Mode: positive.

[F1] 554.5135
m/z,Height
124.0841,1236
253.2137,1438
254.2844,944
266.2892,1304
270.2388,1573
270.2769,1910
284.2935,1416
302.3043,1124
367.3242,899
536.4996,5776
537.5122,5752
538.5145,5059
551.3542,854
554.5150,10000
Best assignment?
Likely the lipid Cer 34:1;O3 (C34H67NO4, [M+H]+). tR 560 s.

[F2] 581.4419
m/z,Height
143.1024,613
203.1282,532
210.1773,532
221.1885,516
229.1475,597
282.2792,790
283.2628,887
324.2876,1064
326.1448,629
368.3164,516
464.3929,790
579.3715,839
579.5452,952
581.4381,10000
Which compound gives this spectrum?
Best ion formula, uncertain: C32H62NaO7+. A better scan would help confirm this. tR 553 s.

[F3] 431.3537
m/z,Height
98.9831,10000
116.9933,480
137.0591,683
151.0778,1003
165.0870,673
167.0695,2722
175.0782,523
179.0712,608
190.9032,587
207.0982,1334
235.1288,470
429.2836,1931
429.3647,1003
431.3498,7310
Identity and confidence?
Ion formula C28H47O3+; adduct and structure open. A better scan would help confirm this. Much of the strong signal is not assigned to this ion. tR 550 s.

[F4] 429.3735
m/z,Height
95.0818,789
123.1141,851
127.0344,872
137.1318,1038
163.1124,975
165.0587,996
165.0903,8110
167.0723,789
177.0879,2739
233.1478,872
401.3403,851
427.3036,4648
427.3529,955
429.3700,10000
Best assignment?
Best ion formula, uncertain: C29H49O2+. tR 547 s.

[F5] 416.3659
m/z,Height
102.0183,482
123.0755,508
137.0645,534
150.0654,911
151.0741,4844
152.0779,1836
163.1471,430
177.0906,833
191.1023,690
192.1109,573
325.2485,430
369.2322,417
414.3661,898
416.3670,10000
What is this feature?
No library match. No confident formula. By mass alone: 163.1471 C12H19+, 102.0183 C3H4NO3+. tR 564 s.

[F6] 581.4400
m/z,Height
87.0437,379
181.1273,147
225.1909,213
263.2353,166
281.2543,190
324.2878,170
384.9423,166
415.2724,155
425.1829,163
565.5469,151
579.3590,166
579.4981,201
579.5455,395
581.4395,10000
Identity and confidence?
Best ion formula, uncertain: C32H62NaO7+. A better scan would help confirm this. tR 551 s.

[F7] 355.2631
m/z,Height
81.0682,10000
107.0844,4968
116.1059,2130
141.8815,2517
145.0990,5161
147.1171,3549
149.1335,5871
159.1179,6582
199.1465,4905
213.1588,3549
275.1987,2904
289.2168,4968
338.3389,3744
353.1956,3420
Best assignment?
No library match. No confident formula. By mass alone: 107.0844 C8H11+. tR 556 s.

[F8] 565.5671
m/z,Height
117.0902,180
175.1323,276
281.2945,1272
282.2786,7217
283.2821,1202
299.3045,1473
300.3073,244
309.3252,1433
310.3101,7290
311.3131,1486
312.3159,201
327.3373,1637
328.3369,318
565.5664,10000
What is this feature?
[M+H]+ of C36H72N2O2; probably N-[2-(hexadecanoylamino)ethyl]octadecanamide, CCCCCCCCCCCCCCCCCC(=O)NCCNC(=O)CCCCCCCCCCCCCCC or a near isomer. Likely class: Fatty Acyls. Estimated probability 0.73. tR 542 s.
Fragment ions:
- 281.2945 C18H37N2+
- 282.2786 C18H36NO+
- 299.3045 C18H39N2O+
- 309.3252 C20H41N2+
- 310.3101 C20H40NO+
- 565.5664 precursor
Candidates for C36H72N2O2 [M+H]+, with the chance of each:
- N-[2-(hexadecanoylamino)ethyl]octadecanamide, CCCCCCCCCCCCCCCCCC(=O)NCCNC(=O)CCCCCCCCCCCCCCC, p=73%
- something else, p=27%

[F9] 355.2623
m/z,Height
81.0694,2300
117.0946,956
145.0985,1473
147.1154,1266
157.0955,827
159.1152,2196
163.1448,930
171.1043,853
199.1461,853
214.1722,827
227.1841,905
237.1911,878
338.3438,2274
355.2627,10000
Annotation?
Ion formula C24H35O2+; adduct and structure open. tR 555 s.

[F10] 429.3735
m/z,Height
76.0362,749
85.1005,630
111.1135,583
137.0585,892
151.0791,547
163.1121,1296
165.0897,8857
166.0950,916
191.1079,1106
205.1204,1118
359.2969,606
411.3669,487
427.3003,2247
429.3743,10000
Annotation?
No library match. Formula candidates: C29H49O2+, score 0.73. Assuming C29H49O2+: assigned ions: 205.1204 C13H17O2+, 165.0897 C10H13O2+, 137.0585 C8H9O2+, 85.1005 C6H13+. tR 546 s.

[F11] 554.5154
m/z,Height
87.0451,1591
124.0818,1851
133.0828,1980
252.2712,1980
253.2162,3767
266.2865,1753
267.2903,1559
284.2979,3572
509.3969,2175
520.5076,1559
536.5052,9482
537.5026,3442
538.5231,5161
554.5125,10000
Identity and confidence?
Best ion formula, uncertain: C34H68NO4+. tR 561 s.

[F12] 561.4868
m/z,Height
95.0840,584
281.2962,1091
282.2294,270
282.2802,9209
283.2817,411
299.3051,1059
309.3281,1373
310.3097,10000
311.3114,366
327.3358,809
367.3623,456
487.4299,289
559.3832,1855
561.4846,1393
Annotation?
Best ion formula, uncertain: C36H65O4+. A better scan would help confirm this. Much of the strong signal is not assigned to this ion. tR 549 s.

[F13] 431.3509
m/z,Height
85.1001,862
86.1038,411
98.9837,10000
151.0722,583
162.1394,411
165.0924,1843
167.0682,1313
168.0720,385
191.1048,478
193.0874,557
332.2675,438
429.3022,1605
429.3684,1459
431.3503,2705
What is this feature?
Best ion formula, uncertain: C28H47O3+. A better scan would help confirm this. Much of the strong signal is not assigned to this ion. tR 548 s.

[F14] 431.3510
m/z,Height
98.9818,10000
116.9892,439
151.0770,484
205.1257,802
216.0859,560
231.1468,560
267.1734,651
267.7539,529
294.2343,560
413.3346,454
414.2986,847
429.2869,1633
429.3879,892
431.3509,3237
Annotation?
Best ion formula, uncertain: C28H47O3+. A better scan would help confirm this. Much of the strong signal is not assigned to this ion. tR 548 s.

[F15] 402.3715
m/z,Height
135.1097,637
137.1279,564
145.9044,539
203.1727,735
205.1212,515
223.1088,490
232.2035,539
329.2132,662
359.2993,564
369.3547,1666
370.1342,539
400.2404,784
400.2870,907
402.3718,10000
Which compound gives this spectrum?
Best ion formula, uncertain: C27H48NO+. A better scan would help confirm this. tR 563 s.

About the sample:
Organism: Homo sapiens
MS platform: maXis
Preparation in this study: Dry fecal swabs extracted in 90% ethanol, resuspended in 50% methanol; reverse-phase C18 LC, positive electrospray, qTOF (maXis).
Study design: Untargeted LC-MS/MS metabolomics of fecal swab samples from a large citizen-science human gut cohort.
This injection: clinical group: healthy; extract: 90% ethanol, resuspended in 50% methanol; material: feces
Project: AmericanGut3K dataset
Keywords: Fecal
Repository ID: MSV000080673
